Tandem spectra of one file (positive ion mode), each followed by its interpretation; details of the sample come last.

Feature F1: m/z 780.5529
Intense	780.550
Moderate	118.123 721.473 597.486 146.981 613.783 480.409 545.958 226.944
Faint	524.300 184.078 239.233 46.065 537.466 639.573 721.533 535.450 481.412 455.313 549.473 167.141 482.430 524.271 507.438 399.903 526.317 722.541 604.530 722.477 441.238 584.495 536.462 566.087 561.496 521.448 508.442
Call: Probably PC 36:5, C44H79NO8P, as [M]+.

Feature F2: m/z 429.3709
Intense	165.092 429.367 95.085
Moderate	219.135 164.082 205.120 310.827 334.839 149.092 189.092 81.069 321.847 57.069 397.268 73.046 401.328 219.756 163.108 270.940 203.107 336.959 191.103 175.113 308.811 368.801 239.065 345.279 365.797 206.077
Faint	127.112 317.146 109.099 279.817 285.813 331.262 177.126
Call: By mass alone: 163.108 C6H15N2O3+, 149.092 C5H13N2O3+, 127.112 C8H15O+, 95.085 C7H11+, 81.069 C6H9+, 57.069 C4H9+. No formula scored well. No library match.

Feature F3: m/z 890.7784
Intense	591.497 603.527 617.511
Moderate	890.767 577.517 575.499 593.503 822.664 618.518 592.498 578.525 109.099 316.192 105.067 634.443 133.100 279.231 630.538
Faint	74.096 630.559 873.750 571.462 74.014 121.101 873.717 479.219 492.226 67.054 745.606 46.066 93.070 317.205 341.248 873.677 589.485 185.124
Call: Tentative composition C55H104NO7+.
Peak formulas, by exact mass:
- 67.054: C5H7+
- 93.070: C7H9+
- 121.101: C9H13+
- 279.231: C18H31O2+
- 341.248: C23H33O2+
- 577.517: C37H69O4+
- 589.485: C37H65O5+
- 591.497: C37H67O5+
- 617.511: C39H69O5+
- 618.518: C39H70O5+•
- 873.750: C55H101O7+ (loss of NH3)

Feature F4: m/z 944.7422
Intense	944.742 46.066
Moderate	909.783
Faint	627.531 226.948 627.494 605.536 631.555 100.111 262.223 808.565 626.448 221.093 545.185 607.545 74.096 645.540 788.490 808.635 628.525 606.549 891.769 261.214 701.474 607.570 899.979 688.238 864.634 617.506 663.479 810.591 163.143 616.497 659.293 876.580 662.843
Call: By mass alone: 100.111 C6H14N+, 74.096 C4H12N+, 46.066 C2H8N+. No formula scored well. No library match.

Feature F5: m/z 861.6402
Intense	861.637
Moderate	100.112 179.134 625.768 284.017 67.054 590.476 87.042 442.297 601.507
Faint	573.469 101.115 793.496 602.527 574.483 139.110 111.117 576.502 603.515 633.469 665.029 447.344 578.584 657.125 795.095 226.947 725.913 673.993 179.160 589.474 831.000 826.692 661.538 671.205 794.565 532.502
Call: By mass alone: 111.117 C8H15+, 100.112 C6H14N+, 67.054 C5H7+. No formula scored well. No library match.

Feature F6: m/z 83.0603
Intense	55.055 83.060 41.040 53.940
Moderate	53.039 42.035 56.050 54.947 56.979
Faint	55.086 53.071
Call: Tentative composition C4H7N2+. This spectrum alone may not be enough to confirm it.

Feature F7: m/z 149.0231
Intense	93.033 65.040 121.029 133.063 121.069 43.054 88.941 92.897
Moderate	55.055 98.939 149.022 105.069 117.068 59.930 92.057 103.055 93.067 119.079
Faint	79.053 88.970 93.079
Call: Ion formula C8H5O3+; adduct and structure open. Much of the strong signal is not assigned to this ion.

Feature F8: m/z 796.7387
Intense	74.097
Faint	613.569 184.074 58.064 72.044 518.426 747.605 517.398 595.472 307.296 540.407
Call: Tentative composition C49H98NO6+. (p = 0.82).

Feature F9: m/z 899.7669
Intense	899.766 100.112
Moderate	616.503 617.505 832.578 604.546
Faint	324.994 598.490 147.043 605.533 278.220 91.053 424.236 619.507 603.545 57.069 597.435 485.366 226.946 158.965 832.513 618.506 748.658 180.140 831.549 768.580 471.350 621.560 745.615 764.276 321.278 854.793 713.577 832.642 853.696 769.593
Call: By mass alone: 100.112 C6H14N+, 91.053 C7H7+, 57.069 C4H9+. No formula scored well. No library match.

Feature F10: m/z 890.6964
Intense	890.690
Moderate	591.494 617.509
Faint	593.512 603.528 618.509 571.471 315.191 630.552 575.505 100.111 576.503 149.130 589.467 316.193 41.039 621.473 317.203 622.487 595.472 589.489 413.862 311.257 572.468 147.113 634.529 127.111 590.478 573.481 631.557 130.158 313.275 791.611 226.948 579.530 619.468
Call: By mass alone: 147.113 C6H15N2O2+, 41.039 C3H5+. No formula scored well. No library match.

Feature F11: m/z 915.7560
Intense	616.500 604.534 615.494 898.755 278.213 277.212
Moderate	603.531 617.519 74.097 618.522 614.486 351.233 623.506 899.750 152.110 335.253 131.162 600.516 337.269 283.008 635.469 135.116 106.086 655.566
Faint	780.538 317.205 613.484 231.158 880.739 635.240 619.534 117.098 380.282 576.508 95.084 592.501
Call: By mass alone: 135.116 C10H15+, 106.086 C4H12NO2+, 74.097 C4H12N+. No formula scored well. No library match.

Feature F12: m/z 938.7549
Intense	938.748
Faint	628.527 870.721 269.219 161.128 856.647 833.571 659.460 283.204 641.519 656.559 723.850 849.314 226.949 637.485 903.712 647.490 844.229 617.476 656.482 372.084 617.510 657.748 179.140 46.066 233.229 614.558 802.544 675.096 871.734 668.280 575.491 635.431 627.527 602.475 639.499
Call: By mass alone: 161.128 C7H17N2O2+, 46.066 C2H8N+. No formula scored well. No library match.

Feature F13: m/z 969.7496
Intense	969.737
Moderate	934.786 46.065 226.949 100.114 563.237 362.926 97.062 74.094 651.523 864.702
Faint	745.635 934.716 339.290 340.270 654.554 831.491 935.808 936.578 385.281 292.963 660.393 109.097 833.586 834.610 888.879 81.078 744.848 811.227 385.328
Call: Precursor loses H2O + NH3 to 934.716. By mass alone: 46.065 C2H8N+. No formula scored well. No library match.

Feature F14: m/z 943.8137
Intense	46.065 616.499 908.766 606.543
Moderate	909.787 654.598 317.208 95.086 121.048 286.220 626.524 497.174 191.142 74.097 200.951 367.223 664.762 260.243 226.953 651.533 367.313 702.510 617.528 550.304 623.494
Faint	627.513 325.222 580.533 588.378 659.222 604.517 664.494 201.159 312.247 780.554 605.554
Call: By mass alone: 95.086 C7H11+, 74.097 C4H12N+, 46.065 C2H8N+. No formula scored well. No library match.

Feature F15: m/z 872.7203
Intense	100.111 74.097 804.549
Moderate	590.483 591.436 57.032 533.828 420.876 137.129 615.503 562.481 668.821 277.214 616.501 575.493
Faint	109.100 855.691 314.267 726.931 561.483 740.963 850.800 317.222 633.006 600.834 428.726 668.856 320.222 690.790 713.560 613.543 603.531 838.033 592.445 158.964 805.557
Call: By mass alone: 100.111 C6H14N+, 74.097 C4H12N+. No formula scored well. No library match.

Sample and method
Sample origin: Homo sapiens
MS platform: 6545 Q-TOF LC/MS
Dataset: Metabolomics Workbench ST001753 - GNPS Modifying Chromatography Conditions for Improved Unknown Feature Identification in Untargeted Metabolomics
